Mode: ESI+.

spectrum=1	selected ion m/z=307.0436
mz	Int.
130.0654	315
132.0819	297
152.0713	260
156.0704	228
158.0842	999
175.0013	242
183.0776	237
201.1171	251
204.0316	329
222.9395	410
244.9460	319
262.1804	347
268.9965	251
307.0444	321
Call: Precursor loses C5H8O4 to 175.0013. Eluted at 6.7 min. CE 15.

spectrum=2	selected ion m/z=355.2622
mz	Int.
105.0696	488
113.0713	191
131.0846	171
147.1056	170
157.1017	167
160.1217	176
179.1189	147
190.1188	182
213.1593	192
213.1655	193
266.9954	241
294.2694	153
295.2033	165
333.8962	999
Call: Assigned ions: 157.1017 C12H13+, 131.0846 C10H11+, 105.0696 C8H9+. Best ion formula, uncertain: C24H35O2+. Much of the strong signal is not assigned to this ion. Eluted at 7.2 min. CE 15.

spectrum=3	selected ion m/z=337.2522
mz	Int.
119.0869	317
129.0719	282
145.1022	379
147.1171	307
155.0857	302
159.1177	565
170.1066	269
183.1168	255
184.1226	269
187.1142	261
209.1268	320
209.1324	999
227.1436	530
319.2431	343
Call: Best ion formula, uncertain: C24H33O+. This ion alone may not settle the call. Much of the strong signal is not assigned to this ion. Eluted at 6.0 min. CE 15.

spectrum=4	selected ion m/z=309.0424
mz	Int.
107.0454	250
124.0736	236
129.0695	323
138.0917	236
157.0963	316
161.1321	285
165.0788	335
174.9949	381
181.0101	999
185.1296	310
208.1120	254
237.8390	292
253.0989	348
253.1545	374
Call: Low-mass fragments fit 129.0695 C10H9+. Eluted at 6.5 min. CE 15.

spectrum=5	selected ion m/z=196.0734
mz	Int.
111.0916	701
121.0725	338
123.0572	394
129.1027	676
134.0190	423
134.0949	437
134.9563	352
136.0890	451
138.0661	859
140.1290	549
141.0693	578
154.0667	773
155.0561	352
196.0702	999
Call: Best ion formula, uncertain: C8H15KNO2+. This ion alone may not settle the call. Much of the strong signal is not assigned to this ion. Eluted at 7.1 min. CE 15.

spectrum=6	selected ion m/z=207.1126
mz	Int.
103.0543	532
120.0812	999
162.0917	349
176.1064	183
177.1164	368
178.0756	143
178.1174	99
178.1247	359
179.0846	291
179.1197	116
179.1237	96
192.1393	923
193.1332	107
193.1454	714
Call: Precursor loses CH3NO to 162.0917. Low-mass fragments fit 120.0812 C8H10N+, 103.0543 C8H7+. Eluted at 6.0 min. CE 15.

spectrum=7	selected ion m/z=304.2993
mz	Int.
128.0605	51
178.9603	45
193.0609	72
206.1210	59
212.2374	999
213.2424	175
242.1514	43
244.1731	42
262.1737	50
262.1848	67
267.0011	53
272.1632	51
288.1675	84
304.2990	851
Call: Tentatively Benzododecinium, CCCCCCCCCCCC[N+](C)(C)Cc1ccccc1 or a related isomer (C21H38N, [M]+). Class: Benzene and substituted derivatives. Eluted at 6.1 min. CE 15.
Possible structures for C21H38N [M]+ (probability): 0.58 Benzododecinium, CCCCCCCCCCCC[N+](C)(C)Cc1ccccc1; 0.42 none of these

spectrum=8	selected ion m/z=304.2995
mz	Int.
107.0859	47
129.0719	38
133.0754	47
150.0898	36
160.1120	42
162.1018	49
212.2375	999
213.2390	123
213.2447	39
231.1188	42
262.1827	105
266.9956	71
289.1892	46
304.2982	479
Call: Tentatively Benzododecinium, CCCCCCCCCCCC[N+](C)(C)Cc1ccccc1 or a related isomer (C21H38N, [M]+). Class: Benzene and substituted derivatives. Eluted at 5.8 min. CE 15.
Possible structures for C21H38N [M]+ (probability): 0.58 Benzododecinium, CCCCCCCCCCCC[N+](C)(C)Cc1ccccc1; 0.42 none of these

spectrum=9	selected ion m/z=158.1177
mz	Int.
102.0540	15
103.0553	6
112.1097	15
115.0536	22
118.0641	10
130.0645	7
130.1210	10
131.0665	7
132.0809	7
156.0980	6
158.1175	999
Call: Best ion formula, uncertain: C8H16NO2+. A better scan would help confirm this. Eluted at 7.0 min. CE 15.

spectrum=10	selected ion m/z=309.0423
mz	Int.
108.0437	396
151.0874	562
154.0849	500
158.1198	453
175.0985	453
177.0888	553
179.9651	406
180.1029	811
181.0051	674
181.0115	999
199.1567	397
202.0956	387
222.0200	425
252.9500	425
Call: Unassigned. Eluted at 6.8 min. CE 15.

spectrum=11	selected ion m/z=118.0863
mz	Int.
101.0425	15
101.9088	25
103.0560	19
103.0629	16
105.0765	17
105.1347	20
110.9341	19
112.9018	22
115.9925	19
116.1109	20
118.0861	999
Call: Best ion formula, uncertain: C5H12NO2+. A better scan would help confirm this. Eluted at 7.5 min. CE 15.

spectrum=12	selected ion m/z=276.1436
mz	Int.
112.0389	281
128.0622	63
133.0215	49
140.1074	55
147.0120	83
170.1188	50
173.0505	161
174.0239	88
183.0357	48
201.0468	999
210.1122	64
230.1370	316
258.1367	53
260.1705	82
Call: Best ion formula, uncertain: C12H22NO6+. The call may need more than this one scan. Much of the strong signal is not assigned to this ion. Eluted at 8.2 min. CE 15.

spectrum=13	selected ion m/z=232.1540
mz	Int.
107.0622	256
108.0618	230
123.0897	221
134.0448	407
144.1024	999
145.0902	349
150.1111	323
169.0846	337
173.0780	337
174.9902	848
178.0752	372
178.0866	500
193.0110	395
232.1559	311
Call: Best ion formula, uncertain: C11H22NO4+. A better scan would help confirm this. Much of the strong signal is not assigned to this ion. Eluted at 6.4 min. CE 15.

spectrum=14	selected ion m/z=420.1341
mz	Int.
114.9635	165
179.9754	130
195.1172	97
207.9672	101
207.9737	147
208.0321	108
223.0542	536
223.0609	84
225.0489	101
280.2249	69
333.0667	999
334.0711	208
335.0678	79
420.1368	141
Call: No annotation. Eluted at 6.7 min. CE 15.

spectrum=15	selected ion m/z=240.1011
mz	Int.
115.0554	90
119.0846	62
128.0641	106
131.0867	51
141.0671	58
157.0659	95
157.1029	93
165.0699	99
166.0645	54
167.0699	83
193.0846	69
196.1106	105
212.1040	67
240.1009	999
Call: Best ion formula, uncertain: C15H14NO2+. A better scan would help confirm this. The spectrum may be mixed. Eluted at 5.9 min. CE 15.

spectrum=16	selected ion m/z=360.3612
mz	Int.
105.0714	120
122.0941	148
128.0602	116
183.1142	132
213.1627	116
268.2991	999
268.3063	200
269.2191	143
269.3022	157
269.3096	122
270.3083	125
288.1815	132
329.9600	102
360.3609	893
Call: Tentatively Cetalkonium, CCCCCCCCCCCCCCCC[N+](C)(C)Cc1ccccc1 or a related isomer (C25H46N, [M]+). Eluted at 5.7 min. CE 15.

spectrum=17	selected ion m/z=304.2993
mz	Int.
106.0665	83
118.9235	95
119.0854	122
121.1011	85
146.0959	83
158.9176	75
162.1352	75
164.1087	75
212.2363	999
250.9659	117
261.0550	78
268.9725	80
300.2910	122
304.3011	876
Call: Main product ions: 212.2363 C14H30N+, 121.1011 C9H13+, 119.0854 C9H11+. Tentatively Benzododecinium, CCCCCCCCCCCC[N+](C)(C)Cc1ccccc1 or a related isomer (C21H38N, [M]+). Class: Benzene and substituted derivatives. Eluted at 7.7 min. CE 15.
Possible structures for C21H38N [M]+ (probability): 0.58 Benzododecinium, CCCCCCCCCCCC[N+](C)(C)Cc1ccccc1; 0.42 none of these

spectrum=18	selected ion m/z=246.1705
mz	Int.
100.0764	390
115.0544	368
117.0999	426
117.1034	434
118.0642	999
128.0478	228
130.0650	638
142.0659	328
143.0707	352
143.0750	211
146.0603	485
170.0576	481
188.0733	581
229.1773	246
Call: Best ion formula, uncertain: C12H24NO4+. A better scan would help confirm this. Much of the strong signal is not assigned to this ion. Eluted at 6.1 min. CE 15.

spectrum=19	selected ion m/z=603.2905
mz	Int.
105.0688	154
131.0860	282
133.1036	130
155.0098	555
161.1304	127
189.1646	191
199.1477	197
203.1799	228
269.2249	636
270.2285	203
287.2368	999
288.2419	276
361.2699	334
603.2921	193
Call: Low-mass fragments fit 131.0860 C10H11+. Eluted at 5.6 min. CE 15.

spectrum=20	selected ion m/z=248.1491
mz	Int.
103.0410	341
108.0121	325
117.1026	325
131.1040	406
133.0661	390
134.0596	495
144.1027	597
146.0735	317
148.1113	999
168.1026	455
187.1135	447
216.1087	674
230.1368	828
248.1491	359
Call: Best ion formula, uncertain: C11H22NO5+. A better scan would help confirm this. Eluted at 8.5 min. CE 15.

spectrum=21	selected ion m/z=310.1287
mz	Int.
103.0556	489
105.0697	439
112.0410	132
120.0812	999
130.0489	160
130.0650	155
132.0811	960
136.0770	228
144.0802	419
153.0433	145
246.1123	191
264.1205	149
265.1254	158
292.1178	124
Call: Best ion formula, uncertain: C15H20NO6+. Eluted at 7.8 min. CE 15.

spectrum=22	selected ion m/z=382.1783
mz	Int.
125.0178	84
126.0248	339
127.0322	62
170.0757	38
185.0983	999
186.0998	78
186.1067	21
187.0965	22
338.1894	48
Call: Reads as metal adduct ion. Eluted at 6.9 min. CE 15.

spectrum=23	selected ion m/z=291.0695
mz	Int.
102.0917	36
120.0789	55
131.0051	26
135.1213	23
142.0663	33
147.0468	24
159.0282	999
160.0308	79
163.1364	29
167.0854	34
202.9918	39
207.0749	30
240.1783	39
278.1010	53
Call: Best ion formula, uncertain: C10H12N4NaO5+. The call may need more than this one scan. Eluted at 6.8 min. CE 15.
Possible structures for C10H12N4O5 [M+Na]+ (probability): 0.43 Inosine, O=c1nc[nH]c2c1ncn2C1OC(CO)C(O)C1O; 0.05 Allopurinol riboside, OCC1OC(n2ncc3c(O)ncnc32)C(O)C1O; 0.52 none of these

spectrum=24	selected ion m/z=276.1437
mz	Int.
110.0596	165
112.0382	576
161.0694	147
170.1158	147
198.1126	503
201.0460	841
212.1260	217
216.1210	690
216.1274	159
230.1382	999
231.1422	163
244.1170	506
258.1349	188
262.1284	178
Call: Best ion formula, uncertain: C12H22NO6+. The call may need more than this one scan. Eluted at 8.8 min. CE 15.

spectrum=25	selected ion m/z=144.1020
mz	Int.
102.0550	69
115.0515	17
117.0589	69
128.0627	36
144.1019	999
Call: Best ion formula, uncertain: C7H14NO2+. Eluted at 7.4 min. CE 15.

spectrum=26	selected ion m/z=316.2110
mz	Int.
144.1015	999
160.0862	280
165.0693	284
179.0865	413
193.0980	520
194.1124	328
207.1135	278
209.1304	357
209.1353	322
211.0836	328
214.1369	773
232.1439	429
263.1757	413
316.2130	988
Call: Best ion formula, uncertain: C16H30NO5+. A better scan would help confirm this. Much of the strong signal is not assigned to this ion. Eluted at 5.7 min. CE 15.

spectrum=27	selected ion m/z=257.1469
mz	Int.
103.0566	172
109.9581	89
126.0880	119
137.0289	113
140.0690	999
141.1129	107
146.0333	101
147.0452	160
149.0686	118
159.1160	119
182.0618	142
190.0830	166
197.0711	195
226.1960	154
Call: Ion formula C10H22N2NaO4+; adduct and structure open. A better scan would help confirm this. Eluted at 7.6 min. CE 15.

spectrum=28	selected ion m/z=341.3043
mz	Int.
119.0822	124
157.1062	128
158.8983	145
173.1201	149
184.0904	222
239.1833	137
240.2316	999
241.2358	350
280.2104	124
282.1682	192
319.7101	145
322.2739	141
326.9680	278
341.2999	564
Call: Best ion formula, uncertain: C21H41O3+. May be an in-source fragment. Much of the strong signal is not assigned to this ion. Eluted at 6.4 min. CE 15.

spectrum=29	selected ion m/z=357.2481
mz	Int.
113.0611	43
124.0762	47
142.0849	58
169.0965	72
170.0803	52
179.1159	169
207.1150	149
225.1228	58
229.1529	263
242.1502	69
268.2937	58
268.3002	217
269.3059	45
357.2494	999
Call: Low-mass fragments fit 124.0762 C7H10NO+. Eluted at 8.0 min. CE 15.

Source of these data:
Mass spectrometer: Waters SYNAPT G2-S
